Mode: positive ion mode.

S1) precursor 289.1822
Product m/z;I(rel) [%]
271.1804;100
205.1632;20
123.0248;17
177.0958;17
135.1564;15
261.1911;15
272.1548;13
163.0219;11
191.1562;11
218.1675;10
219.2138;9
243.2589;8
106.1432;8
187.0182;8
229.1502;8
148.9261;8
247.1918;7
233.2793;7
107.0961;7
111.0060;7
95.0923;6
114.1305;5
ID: Ion formula probably C18H25O3+. A better scan would help confirm this. Much of the strong signal is not assigned to this ion. Observed at 59.2 min.

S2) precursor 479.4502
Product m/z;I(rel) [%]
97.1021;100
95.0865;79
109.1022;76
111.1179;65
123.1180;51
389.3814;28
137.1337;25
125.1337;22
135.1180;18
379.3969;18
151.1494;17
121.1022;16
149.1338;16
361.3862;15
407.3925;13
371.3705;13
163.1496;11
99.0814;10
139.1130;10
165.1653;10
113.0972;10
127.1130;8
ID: Ion formula probably C31H59O3+. Estimated probability 0.77. Observed at 59.5 min.
Peak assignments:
  m/z 407.3925 C27H51O2+ loss of C4H8O
  m/z 389.3814 C27H49O+ loss of C4H10O2
  m/z 379.3969 C26H51O+
  m/z 361.3862 C26H49+
  m/z 165.1653 C12H21+
  m/z 163.1496 C12H19+
  m/z 151.1494 C11H19+
  m/z 149.1338 C11H17+
  m/z 139.1130 C9H15O+
  m/z 137.1337 C10H17+
  m/z 135.1180 C10H15+
  m/z 127.1130 C8H15O+
  m/z 125.1337 C9H17+
  m/z 123.1180 C9H15+
  m/z 121.1022 C9H13+
  m/z 113.0972 C7H13O+
  m/z 111.1179 C8H15+
  m/z 109.1022 C8H13+
  m/z 99.0814 C6H11O+
  m/z 97.1021 C7H13+
  m/z 95.0865 C7H11+

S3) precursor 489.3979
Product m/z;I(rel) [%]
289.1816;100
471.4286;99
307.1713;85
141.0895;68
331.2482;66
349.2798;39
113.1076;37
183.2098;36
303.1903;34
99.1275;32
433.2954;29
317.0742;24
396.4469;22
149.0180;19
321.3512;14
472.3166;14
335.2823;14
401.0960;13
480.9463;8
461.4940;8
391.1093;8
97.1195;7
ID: Ion formula probably C31H53O4+. Much of the strong signal is not assigned to this ion. Observed at 62.1 min.

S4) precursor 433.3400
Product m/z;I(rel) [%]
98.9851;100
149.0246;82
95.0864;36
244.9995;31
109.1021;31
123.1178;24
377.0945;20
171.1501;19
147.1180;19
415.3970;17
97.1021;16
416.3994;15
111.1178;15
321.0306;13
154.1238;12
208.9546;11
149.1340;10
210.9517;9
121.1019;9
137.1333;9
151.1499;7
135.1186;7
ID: Small ions: 154.1238 C9H16NO+, 151.1499 C11H19+, 149.1340 C11H17+, 147.1180 C11H15+, 137.1333 C10H17+, 135.1186 C10H15+, 123.1178 C9H15+, 121.1019 C9H13+, 111.1178 C8H15+, 109.1021 C8H13+, 97.1021 C7H13+, 95.0864 C7H11+. No formula scored well. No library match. Observed at 61.7 min.

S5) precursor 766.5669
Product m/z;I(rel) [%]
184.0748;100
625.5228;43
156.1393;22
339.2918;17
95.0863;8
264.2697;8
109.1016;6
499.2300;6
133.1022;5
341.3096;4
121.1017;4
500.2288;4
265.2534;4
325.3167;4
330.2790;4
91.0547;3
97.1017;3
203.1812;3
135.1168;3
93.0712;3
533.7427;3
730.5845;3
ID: Small ions: 109.1016 C8H13+, 95.0863 C7H11+. No formula scored well. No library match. Observed at 60.2 min.

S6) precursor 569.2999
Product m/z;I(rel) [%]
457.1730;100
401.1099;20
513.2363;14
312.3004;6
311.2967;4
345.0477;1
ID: Neutral losses: C4H8 to 513.2363. Formula candidates: C29H45O11+, score 0.54. Top candidate: [M+H]+ of C29H44O11. Assuming C29H45O11+: assigned ions: 513.2363 C25H37O11+, 457.1730 C21H29O11+, 401.1099 C17H21O11+. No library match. Observed at 58.9 min.

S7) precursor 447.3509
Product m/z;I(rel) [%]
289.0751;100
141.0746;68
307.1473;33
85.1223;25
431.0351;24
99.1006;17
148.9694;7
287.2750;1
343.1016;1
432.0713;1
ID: Ion formula probably C28H47O4+. A better scan would help confirm this. Much of the strong signal is not assigned to this ion. Observed at 60.0 min.

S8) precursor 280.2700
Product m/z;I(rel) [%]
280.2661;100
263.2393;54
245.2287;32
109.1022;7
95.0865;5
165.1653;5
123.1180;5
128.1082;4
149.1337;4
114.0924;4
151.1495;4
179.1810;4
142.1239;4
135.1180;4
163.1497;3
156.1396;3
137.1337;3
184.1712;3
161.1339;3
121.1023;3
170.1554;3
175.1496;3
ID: No formula scored well. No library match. Observed at 61.0 min.

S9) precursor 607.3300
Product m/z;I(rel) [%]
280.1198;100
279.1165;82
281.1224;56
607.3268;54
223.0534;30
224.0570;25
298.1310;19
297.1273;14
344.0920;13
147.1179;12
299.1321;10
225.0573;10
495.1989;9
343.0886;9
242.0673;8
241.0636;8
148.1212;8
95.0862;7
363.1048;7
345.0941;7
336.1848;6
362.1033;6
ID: Small ions: 147.1179 C11H15+, 95.0862 C7H11+. No formula scored well. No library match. Observed at 60.8 min.

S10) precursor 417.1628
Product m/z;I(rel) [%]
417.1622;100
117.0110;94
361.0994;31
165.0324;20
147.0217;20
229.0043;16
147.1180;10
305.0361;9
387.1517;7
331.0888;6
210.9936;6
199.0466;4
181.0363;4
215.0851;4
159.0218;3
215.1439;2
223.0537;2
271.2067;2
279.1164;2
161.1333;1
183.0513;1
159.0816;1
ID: Tentatively CC(C)(C)c1ccc(OP2OCC3(COP(O)OC3)CO2)c(C(C)(C)C)c1 or a related isomer (C19H30O6P2, [M+H]+). Estimated probability 0.52. Observed at 62.7 min.
Chance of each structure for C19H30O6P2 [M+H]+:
  CC(C)(C)c1ccc(OP2OCC3(COP(O)OC3)CO2)c(C(C)(C)C)c1 (0.35)
  CC(C)(C)c1cccc(C(C)(C)C)c1OP1OCC2(COP(O)OC2)CO1 (in silico) (0.03)
  other (0.62)
Peak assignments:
  m/z 417.1622 C19H31O6P2+ (precursor)
  m/z 387.1517 C18H29O5P2+ loss of CH2O
  m/z 361.0994 C15H23O6P2+ loss of C4H8
  m/z 331.0888 C14H21O5P2+ loss of C5H10O
  m/z 305.0361 C11H15O6P2+
  m/z 229.0043 C5H11O6P2+
  m/z 210.9936 C5H9O5P2+
  m/z 147.1180 C11H15+
  m/z 147.0217 C5H8O3P+

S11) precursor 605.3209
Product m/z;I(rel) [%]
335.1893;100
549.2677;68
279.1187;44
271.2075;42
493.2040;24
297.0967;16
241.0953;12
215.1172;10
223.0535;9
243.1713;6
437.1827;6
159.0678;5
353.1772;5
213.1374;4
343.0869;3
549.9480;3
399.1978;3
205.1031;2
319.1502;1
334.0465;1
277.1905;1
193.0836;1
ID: Composition C33H51O6P2+; not identified further. A better scan would help confirm this. Observed at 59.8 min.

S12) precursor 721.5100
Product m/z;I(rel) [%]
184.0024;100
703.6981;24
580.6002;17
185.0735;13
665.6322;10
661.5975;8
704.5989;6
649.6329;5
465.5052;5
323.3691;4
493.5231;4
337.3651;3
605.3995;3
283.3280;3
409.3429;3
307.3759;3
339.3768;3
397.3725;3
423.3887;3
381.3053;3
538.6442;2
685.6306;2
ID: Ion formula probably C40H74KO8+. Another ion of the same compound would help confirm this. Estimated probability 0.51. Observed at 62.0 min.
Peak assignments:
  m/z 465.5052 C32H65O+
  m/z 323.3691 C23H47+
  m/z 185.0735 C11H14K+
  m/z 184.0024 C7H4O6+•

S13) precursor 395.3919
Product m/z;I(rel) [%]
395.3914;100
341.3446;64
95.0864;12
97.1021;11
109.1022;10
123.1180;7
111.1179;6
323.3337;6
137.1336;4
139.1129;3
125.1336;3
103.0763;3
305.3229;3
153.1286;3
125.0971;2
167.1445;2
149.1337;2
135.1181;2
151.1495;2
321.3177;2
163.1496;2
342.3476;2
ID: Ion formula probably C26H51O2+. Estimated probability 0.89. Observed at 63.1 min.
Peak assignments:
  m/z 395.3914 C26H51O2+ (precursor)
  m/z 341.3446 C22H45O2+ loss of C4H6
  m/z 323.3337 C22H43O+ loss of C4H8O
  m/z 305.3229 C22H41+ loss of C4H10O2
  m/z 139.1129 C9H15O+
  m/z 137.1336 C10H17+
  m/z 125.1336 C9H17+
  m/z 123.1180 C9H15+
  m/z 111.1179 C8H15+
  m/z 109.1022 C8H13+
  m/z 103.0763 C5H11O2+
  m/z 97.1021 C7H13+
  m/z 95.0864 C7H11+

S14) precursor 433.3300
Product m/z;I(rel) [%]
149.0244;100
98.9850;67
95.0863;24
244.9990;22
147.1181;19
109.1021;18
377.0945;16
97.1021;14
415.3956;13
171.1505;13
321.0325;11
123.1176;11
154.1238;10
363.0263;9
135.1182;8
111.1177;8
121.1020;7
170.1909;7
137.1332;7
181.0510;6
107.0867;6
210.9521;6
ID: Small ions: 171.1505 C9H19N2O+, 154.1238 C9H16NO+, 147.1181 C11H15+, 137.1332 C10H17+, 135.1182 C10H15+, 123.1176 C9H15+, 121.1020 C9H13+, 111.1177 C8H15+, 109.1021 C8H13+, 107.0867 C8H11+, 97.1021 C7H13+, 95.0863 C7H11+. No formula scored well. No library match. Observed at 60.6 min.

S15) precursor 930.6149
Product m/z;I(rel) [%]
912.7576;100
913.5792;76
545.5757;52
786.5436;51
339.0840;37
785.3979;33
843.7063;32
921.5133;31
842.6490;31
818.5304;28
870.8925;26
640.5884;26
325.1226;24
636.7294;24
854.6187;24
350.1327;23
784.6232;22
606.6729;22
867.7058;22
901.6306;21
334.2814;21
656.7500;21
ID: Ion formula probably C49H89NO13P+. Observed at 60.6 min.

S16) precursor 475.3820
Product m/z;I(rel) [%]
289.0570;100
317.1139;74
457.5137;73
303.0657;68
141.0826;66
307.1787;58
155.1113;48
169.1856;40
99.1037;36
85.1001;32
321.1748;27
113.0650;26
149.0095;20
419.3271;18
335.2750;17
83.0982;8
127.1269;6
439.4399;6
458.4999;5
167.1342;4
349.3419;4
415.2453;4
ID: Composition C30H51O4+; not identified further. A better scan would help confirm this. Much of the strong signal is not assigned to this ion. Observed at 61.3 min.

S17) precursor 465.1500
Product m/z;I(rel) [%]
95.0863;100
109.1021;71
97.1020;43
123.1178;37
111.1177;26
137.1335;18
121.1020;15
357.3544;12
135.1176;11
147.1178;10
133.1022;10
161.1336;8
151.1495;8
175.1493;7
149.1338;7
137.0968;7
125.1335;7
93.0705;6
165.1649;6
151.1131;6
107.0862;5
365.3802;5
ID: Small ions: 165.1649 C12H21+, 161.1336 C12H17+, 151.1495 C11H19+, 151.1131 C10H15O+, 149.1338 C11H17+, 147.1178 C11H15+, 137.1335 C10H17+, 135.1176 C10H15+, 133.1022 C10H13+, 125.1335 C9H17+, 123.1178 C9H15+, 121.1020 C9H13+, 111.1177 C8H15+, 109.1021 C8H13+, 107.0862 C8H11+, 97.1020 C7H13+, 95.0863 C7H11+, 93.0705 C7H9+. Formula candidates: C16H25N4O12+, score 0.42; C15H29O16+, score 0.24; C26H26O6P+, score 0.13. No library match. Observed at 60.1 min.

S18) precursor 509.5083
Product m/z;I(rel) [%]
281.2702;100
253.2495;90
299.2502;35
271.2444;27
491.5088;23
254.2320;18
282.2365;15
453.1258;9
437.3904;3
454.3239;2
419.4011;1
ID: Composition C32H65N2O2+; not identified further. A better scan would help confirm this. Much of the strong signal is not assigned to this ion. Observed at 63.0 min.

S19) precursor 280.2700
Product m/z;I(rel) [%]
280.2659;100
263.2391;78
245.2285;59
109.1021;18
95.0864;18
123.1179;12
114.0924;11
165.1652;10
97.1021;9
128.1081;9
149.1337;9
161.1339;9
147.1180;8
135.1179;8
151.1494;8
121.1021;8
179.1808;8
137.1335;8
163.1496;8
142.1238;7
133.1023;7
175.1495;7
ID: No formula scored well. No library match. Observed at 62.1 min.

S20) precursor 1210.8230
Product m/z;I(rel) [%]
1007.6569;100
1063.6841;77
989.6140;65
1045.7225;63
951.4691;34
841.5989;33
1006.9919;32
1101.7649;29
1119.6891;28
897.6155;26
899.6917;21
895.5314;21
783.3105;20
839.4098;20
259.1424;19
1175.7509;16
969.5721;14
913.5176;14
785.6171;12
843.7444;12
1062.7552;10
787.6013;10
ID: C61H109N11NaO12+; most likely C61H109N11O12 as [M+Na]+. No structure assigned. Estimated probability 0.75. Observed at 61.4 min.
Chance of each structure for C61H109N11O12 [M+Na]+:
  Cyclosporin B, CC=CCC(C)C(O)C1C(=O)NC(C)C(=O)N(C)CC(=O)N(C)C(CC(C)C)C(=O)NC(C(C)C)C(=O)N(C)C(CC(C)C)C(=O)NC(C)C(=O)NC(C)C(=O)N(C)C(CC(C)C)C(=O)N(C)C(CC(C)C)C(=O)N(C)C(C(C)C)C(=O)N1C (0.07)
  Cyclosporin E, CC=CCC(C)C(O)C1C(=O)NC(CC)C(=O)N(C)CC(=O)N(C)C(CC(C)C)C(=O)NC(C(C)C)C(=O)N(C)C(CC(C)C)C(=O)NC(C)C(=O)NC(C)C(=O)N(C)C(CC(C)C)C(=O)N(C)C(CC(C)C)C(=O)NC(C(C)C)C(=O)N1C (0.05)
  other (0.88)
Peak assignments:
  m/z 1063.6841 C55H92N8NaO11+
  m/z 969.5721 C47H78N8NaO12+
  m/z 913.5176 C42H70N10NaO11+
  m/z 259.1424 C10H19N4O4+

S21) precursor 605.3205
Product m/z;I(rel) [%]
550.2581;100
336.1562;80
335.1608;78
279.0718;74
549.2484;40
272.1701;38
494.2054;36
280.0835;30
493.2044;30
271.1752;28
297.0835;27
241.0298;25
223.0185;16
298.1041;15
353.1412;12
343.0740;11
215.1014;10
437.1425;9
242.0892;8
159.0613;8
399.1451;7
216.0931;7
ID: Composition C33H51O6P2+; not identified further. A better scan would help confirm this. Observed at 62.8 min.

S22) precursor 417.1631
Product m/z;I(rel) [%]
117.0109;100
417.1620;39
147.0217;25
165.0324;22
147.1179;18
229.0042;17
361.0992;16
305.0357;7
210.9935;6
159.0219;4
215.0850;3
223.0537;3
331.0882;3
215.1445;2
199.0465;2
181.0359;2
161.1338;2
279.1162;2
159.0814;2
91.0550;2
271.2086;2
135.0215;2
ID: Tentatively CC(C)(C)c1ccc(OP2OCC3(COP(O)OC3)CO2)c(C(C)(C)C)c1 or a related isomer (C19H30O6P2, [M+H]+). Estimated probability 0.52. Observed at 59.3 min.
Chance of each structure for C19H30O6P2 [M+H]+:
  CC(C)(C)c1ccc(OP2OCC3(COP(O)OC3)CO2)c(C(C)(C)C)c1 (0.35)
  CC(C)(C)c1cccc(C(C)(C)C)c1OP1OCC2(COP(O)OC2)CO1 (in silico) (0.03)
  other (0.62)
Peak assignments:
  m/z 417.1620 C19H31O6P2+ (precursor)
  m/z 361.0992 C15H23O6P2+ loss of C4H8
  m/z 305.0357 C11H15O6P2+
  m/z 229.0042 C5H11O6P2+
  m/z 210.9935 C5H9O5P2+
  m/z 159.0219 C6H8O3P+
  m/z 147.1179 C11H15+
  m/z 147.0217 C5H8O3P+

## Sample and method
Organism: Mus musculus
Mass spectrometer: LTQ Orbitrap Velos
Preparation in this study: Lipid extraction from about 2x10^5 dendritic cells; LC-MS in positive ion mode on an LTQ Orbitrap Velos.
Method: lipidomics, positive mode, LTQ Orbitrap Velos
Treatment: untreated
Material: dendritic cells
Time: 0 h
Dataset: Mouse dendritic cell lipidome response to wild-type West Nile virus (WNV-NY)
Tags: omics, proteomics, West Nile virus
